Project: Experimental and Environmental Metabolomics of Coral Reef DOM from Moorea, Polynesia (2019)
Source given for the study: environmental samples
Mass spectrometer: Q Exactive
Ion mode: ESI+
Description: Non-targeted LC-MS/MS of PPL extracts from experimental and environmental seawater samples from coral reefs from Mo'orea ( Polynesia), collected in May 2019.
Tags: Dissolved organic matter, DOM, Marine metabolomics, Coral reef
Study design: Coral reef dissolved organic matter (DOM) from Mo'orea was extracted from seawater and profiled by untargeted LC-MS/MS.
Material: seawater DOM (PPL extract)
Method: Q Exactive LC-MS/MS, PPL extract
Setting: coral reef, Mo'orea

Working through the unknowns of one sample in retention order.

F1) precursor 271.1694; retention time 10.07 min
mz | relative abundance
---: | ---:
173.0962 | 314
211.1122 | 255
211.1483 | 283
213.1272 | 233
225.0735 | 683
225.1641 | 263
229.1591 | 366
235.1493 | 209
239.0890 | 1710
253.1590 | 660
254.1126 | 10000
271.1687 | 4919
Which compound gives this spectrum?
Composition C18H23O2+; not identified further.

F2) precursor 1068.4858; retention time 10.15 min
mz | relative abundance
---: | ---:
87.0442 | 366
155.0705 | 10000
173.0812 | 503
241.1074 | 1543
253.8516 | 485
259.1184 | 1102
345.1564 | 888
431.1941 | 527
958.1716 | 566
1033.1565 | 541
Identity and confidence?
Likely formula C48H74O25 ([M+NH4]+, ion C48H78NO25+). Likely class: Carboxylic acids and derivatives.
Fragment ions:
155.0705 C8H11O3+
173.0812 C8H13O4+
241.1074 C12H17O5+
259.1184 C12H19O6+
Ranked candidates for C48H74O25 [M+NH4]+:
CC(O)CC(=O)OC(C)CC(=O)OC(C)CC(=O)OC(C)CC(=O)OC(C)CC(=O)OC(C)CC(=O)OC(C)CC(=O)OC(C)CC(=O)OC(C)CC(=O)OC(C)CC(=O)OC(C)CC(=O)OC(C)CC(=O)O (in silico), p=21%
something else, p=79%

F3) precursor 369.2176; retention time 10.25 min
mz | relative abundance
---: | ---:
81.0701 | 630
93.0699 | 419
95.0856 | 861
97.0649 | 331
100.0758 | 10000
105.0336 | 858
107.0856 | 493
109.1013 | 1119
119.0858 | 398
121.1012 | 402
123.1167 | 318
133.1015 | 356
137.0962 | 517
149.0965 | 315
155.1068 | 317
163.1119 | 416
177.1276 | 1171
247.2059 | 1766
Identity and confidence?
Tentative composition C22H29N2O3+.
Fragment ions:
81.0701 C6H9+
93.0699 C7H9+
95.0856 C7H11+
100.0758 C5H10NO+
105.0336 C7H5O+
107.0856 C8H11+
109.1013 C8H13+
121.1012 C9H13+
137.0962 C9H13O+
163.1119 C11H15O+
177.1276 C12H17O+

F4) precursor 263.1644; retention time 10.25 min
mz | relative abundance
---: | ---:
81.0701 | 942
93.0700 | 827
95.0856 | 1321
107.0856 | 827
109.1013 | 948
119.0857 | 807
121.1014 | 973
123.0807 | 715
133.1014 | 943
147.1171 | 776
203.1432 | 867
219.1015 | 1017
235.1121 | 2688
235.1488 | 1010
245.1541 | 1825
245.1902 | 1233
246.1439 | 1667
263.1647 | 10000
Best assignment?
Tentative composition C16H23O3+.
Fragment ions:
81.0701 C6H9+
93.0700 C7H9+
95.0856 C7H11+
107.0856 C8H11+
109.1013 C8H13+
119.0857 C9H11+
121.1014 C9H13+
123.0807 C8H11O+
133.1014 C10H13+
147.1171 C11H15+
203.1432 C14H19O+
219.1015 C13H15O3+
245.1541 C16H21O2+
263.1647 C16H23O3+ (precursor)

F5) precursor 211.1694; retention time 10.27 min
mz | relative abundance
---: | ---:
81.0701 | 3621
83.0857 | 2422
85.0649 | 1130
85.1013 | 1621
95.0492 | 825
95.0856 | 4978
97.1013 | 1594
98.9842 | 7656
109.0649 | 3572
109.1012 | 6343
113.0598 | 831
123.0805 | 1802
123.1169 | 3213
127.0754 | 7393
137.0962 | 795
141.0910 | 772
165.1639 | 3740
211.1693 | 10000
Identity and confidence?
Composition C13H23O2+; not identified further.
Fragment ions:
81.0701 C6H9+
83.0857 C6H11+
85.0649 C5H9O+
85.1013 C6H13+
95.0492 C6H7O+
95.0856 C7H11+
97.1013 C7H13+
109.0649 C7H9O+
109.1012 C8H13+
113.0598 C6H9O2+
123.0805 C8H11O+
123.1169 C9H15+
127.0754 C7H11O2+
137.0962 C9H13O+
141.0910 C8H13O2+
165.1639 C12H21+
211.1693 C13H23O2+ (precursor)

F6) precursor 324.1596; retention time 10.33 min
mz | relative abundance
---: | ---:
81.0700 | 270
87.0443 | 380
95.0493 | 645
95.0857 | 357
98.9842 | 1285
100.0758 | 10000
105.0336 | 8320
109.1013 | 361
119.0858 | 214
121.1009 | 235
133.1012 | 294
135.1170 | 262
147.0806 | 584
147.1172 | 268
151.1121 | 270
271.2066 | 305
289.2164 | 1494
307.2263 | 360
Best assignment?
Tentative composition C20H22NO3+.
Fragment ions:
95.0493 C6H7O+
100.0758 C5H10NO+
105.0336 C7H5O+
147.0806 C10H11O+

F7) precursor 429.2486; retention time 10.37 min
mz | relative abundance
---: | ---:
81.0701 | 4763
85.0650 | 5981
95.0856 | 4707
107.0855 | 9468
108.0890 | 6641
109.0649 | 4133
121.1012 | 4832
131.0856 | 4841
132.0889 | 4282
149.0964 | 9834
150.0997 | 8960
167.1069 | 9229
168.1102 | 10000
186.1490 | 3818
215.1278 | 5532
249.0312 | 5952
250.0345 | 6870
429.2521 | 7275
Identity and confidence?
The ion at 215.1278 would be the monomer if this is a proton-bound dimer. Small ions: 167.1069 C10H15O2+, 149.0964 C10H13O+, 131.0856 C10H11+, 121.1012 C9H13+, 109.0649 C7H9O+, 107.0855 C8H11+, 95.0856 C7H11+, 85.0650 C5H9O+, 81.0701 C6H9+. Formula: undetermined. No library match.

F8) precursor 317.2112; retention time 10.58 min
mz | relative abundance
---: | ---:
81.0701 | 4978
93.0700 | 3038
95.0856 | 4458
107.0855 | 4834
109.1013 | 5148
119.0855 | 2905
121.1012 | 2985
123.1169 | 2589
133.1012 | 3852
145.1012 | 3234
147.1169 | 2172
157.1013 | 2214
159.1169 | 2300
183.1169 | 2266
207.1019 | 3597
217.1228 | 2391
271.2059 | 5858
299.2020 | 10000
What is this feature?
Composition C20H29O3+; not identified further.
Fragment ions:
81.0701 C6H9+
93.0700 C7H9+
95.0856 C7H11+
107.0855 C8H11+
109.1013 C8H13+
119.0855 C9H11+
121.1012 C9H13+
123.1169 C9H15+
133.1012 C10H13+
145.1012 C11H13+
147.1169 C11H15+
157.1013 C12H13+
159.1169 C12H15+
183.1169 C14H15+
207.1019 C12H15O3+
217.1228 C14H17O2+
271.2059 C19H27O+

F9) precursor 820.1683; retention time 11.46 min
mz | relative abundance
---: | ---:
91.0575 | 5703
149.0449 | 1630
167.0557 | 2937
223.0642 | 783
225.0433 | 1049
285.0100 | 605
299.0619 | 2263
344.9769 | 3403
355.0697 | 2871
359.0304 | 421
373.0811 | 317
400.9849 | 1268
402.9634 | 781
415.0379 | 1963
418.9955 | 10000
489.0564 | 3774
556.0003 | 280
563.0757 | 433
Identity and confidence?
Likely siloxane background ion.

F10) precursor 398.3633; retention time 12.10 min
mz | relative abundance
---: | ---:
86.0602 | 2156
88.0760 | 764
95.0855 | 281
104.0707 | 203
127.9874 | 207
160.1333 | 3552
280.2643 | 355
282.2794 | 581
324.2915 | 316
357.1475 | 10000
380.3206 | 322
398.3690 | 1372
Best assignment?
Composition C24H48NO3+; not identified further. Some main peaks are unassigned, so the spectrum may be mixed.

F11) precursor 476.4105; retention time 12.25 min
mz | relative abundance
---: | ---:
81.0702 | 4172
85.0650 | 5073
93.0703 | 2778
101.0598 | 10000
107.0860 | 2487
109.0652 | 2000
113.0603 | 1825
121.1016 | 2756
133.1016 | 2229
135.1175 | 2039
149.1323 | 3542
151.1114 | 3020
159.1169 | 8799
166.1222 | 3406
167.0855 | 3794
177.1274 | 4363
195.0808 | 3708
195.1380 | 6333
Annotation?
Tentative composition C30H54NO3+.
Fragment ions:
81.0702 C6H9+
85.0650 C5H9O+
93.0703 C7H9+
101.0598 C5H9O2+
107.0860 C8H11+
109.0652 C7H9O+
113.0603 C6H9O2+
121.1016 C9H13+
133.1016 C10H13+
135.1175 C10H15+
149.1323 C11H17+
151.1114 C10H15O+
159.1169 C12H15+
166.1222 C10H16NO+
167.0855 C13H11+
177.1274 C12H17O+
195.1380 C12H19O2+
